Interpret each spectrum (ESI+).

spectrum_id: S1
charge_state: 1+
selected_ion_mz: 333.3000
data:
- [89.060, 10000]
- [151.097, 6255, "C6H15O4+ (loss of C13H26)"]
- [133.086, 1107]
- [152.100, 620]
- [71.086, 457, "C5H11+"]
- [107.070, 419, "C4H11O3+"]
- [90.063, 413]
Call: [M+H]+ of C19H40O4; a weak lead is 2-[2-(2-tridecoxyethoxy)ethoxy]ethanol, CCCCCCCCCCCCCOCCOCCOCCO or something close to it. Likely class: Organooxygen compounds. Estimated probability 0.70. RT = 365 s.
Ranked candidates for C19H40O4 [M+H]+: 2-[2-(2-tridecoxyethoxy)ethoxy]ethanol, CCCCCCCCCCCCCOCCOCCOCCO: 0.70 | none of these: 0.30

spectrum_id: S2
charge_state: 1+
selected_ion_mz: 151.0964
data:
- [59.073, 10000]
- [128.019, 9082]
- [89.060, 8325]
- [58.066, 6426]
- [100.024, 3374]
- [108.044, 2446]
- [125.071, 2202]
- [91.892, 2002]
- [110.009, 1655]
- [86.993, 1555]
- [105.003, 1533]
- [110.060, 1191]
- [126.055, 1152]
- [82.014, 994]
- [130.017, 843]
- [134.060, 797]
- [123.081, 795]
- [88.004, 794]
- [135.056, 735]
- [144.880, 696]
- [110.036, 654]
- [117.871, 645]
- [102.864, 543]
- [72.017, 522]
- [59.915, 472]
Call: Tentative composition C6H15O4+. Some main peaks are unassigned, so the spectrum may be mixed. RT = 366 s

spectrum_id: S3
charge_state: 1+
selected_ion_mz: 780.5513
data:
- [146.982, 10000]
- [184.073, 8608, "C5H15NO4P+"]
- [86.097, 6836, "C5H12N+"]
- [67.055, 1111, "C5H7+"]
- [81.070, 872, "C6H9+"]
- [95.086, 842, "C7H11+"]
- [91.892, 598]
- [71.086, 473, "C5H11+"]
- [71.073, 438]
- [109.101, 407, "C8H13+"]
Call: Tentative composition C44H79NO8P+. Likely class: Glycerophospholipids. Estimated probability 0.69. RT = 367 s

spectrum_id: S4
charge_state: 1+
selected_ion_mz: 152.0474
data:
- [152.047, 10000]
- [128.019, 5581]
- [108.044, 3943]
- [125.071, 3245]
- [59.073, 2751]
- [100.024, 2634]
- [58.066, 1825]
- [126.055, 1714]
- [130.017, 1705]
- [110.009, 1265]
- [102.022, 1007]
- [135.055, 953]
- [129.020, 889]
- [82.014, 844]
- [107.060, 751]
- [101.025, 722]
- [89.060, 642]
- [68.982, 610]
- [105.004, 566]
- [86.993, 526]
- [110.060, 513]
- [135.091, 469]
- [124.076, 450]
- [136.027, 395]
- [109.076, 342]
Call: Tentative composition C6H11KNO+. Another ion of the same compound would help confirm this. Some main peaks are unassigned, so the spectrum may be mixed. RT = 370 s

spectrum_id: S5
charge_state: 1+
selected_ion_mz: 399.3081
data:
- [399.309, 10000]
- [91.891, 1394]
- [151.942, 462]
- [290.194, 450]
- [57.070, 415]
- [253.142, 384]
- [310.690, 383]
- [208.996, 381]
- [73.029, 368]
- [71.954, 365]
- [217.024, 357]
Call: Tentative composition C21H44NaO5+. Another ion of the same compound would help confirm this. RT = 370 s

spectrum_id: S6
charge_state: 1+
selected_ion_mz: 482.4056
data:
- [89.060, 10000]
- [133.086, 5405]
- [283.175, 3657, "C12H27O7+ (loss of C13H29N)"]
- [177.112, 1447]
- [284.179, 576]
- [195.123, 534, "C8H19O5+"]
- [91.891, 432]
Call: Ion C25H56NO7+, likely [M+NH4]+ of C25H52O7; structure open. Likely class: Organooxygen compounds. Estimated probability 0.87. RT = 371 s.
Ranked candidates for C25H52O7 [M+NH4]+: CCCCCCCCCCCCCOCCOCCOCCOCCOCCOCCO: 0.27 | CCCCCCCCCCCC(C)OCCOCCOCCOCCOCCOCCO (in silico): 0.08 | none of these: 0.65

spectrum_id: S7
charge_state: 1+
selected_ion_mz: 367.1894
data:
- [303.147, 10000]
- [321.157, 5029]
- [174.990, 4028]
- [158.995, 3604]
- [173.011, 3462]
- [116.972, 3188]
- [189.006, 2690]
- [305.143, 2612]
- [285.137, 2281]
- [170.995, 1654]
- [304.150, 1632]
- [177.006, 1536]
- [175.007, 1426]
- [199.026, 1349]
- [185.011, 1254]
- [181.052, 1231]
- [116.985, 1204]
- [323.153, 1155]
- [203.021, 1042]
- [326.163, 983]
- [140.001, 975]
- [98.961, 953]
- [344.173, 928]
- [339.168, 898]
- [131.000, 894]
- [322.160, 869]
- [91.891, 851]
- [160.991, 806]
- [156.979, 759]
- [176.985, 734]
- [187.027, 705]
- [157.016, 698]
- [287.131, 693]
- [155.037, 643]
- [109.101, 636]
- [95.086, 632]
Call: By mass alone: 109.101 C8H13+, 95.086 C7H11+. Formula: undetermined. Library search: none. RT = 371 s

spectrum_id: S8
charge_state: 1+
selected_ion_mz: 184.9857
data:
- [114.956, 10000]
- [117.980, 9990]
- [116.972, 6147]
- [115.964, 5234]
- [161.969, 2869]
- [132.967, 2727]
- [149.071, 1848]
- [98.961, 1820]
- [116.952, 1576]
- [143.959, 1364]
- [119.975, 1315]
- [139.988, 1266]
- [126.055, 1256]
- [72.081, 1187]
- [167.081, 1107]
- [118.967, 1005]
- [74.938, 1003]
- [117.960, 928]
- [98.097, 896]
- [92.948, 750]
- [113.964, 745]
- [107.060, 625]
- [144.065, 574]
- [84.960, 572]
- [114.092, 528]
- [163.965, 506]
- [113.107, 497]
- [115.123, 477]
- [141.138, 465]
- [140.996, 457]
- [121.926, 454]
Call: Likely inorganic or metal-containing ion. This scan alone may not settle the call. Estimated probability 0.78. RT = 373 s

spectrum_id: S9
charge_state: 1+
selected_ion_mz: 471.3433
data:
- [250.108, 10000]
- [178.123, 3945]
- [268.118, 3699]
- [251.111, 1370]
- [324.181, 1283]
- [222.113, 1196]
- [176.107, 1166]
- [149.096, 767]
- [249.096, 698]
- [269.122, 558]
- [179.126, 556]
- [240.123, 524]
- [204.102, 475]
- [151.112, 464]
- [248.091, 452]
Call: By mass alone: 149.096 C10H13O+. Candidate ion formulas, none certain: C25H47N2O6+ (59% of fragment height). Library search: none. RT = 374 s

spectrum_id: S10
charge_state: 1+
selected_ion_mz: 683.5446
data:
- [353.267, 10000, "C19H38NaO4+"]
- [354.270, 1884]
- [337.274, 1558, "C21H37O3+"]
- [81.070, 936, "C6H9+"]
- [95.086, 657, "C7H11+"]
- [91.892, 588]
- [338.278, 578]
- [109.101, 529, "C8H13+"]
- [67.055, 484, "C5H7+"]
- [93.070, 462, "C7H9+"]
Call: Composition C38H76NaO8+; not identified further. This scan alone may not settle the call. Estimated probability 0.97. RT = 375 s

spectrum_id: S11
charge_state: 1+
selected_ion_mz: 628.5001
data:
- [89.060, 10000, "C4H9O2+"]
- [133.086, 5894, "C6H13O3+"]
- [177.112, 1156, "C8H17O4+"]
- [415.254, 790, "C18H39O10+"]
- [134.089, 514]
- [90.063, 466]
Call: [M+NH4]+ of C32H66O10; a weak lead is CCCCCCCCCCCCCCOCCOCCOCCOCCOCCOCCOCCOCCOCCO or something close to it. Likely class: Organooxygen compounds. Estimated probability 0.64. RT = 377 s.
Ranked candidates for C32H66O10 [M+NH4]+: CCCCCCCCCCCCCCOCCOCCOCCOCCOCCOCCOCCOCCOCCO: 0.64 | none of these: 0.36

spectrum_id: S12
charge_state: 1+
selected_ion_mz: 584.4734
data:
- [89.060, 10000, "C4H9O2+"]
- [133.086, 5547, "C6H13O3+"]
- [177.112, 1007, "C8H17O4+"]
- [371.227, 738, "C16H35O9+"]
- [87.044, 445, "C4H7O2+"]
Call: [M+NH4]+ of C30H62O9; a weak lead is CCCCCCCCCCCCCCOCCOCCOCCOCCOCCOCCOCCOCCO or something close to it. Likely class: Organooxygen compounds. Estimated probability 0.60. RT = 377 s.
Ranked candidates for C30H62O9 [M+NH4]+: CCCCCCCCCCCCCCOCCOCCOCCOCCOCCOCCOCCOCCO: 0.60 | none of these: 0.40

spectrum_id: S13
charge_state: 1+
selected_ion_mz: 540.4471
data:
- [89.060, 10000]
- [133.086, 5625]
- [327.202, 1721, "C14H31O8+"]
- [177.112, 997]
- [321.180, 480]
Call: [M+NH4]+ of C28H58O8; a weak lead is CCCCCCCCCCCCCCOCCOCCOCCOCCOCCOCCOCCO or something close to it. Likely class: Organooxygen compounds. Estimated probability 0.60. RT = 377 s.
Ranked candidates for C28H58O8 [M+NH4]+: CCCCCCCCCCCCCCOCCOCCOCCOCCOCCOCCOCCO: 0.60 | none of these: 0.40

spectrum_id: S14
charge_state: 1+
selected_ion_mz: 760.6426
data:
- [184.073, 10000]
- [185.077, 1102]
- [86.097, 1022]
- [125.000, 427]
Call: Probably SM 38:1;O2, C43H87N2O6P, as [M+H]+. What was isolated is the M+1 isotope of that ion. Estimated probability 0.86. RT = 379 s

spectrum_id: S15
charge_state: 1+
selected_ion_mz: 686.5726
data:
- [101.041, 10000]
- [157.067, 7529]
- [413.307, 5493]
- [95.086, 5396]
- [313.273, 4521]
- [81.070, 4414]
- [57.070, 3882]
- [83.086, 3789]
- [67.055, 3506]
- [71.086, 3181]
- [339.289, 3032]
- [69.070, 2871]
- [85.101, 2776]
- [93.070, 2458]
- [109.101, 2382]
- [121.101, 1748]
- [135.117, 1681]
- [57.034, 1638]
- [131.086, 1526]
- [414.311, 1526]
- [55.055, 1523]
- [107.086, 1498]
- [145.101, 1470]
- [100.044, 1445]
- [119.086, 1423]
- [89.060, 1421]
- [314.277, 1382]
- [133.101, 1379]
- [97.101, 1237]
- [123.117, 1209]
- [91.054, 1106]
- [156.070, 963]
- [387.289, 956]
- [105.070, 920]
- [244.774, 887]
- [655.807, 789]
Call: By mass alone: 145.101 C11H13+, 135.117 C10H15+, 133.101 C10H13+, 131.086 C10H11+, 123.117 C9H15+, 121.101 C9H13+, 119.086 C9H11+, 109.101 C8H13+, 107.086 C8H11+, 105.070 C8H9+, 97.101 C7H13+, 95.086 C7H11+, 93.070 C7H9+, 91.054 C7H7+, 89.060 C4H9O2+, 85.101 C6H13+, 83.086 C6H11+, 81.070 C6H9+, 71.086 C5H11+, 69.070 C5H9+, 67.055 C5H7+, 57.034 C3H5O+. Formula: undetermined. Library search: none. RT = 380 s

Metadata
Organism or sample type: Homo sapiens
Instrument: Q Exactive
Study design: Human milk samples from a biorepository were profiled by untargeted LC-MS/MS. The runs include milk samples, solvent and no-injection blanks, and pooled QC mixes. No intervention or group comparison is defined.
Sample metadata: material: human milk
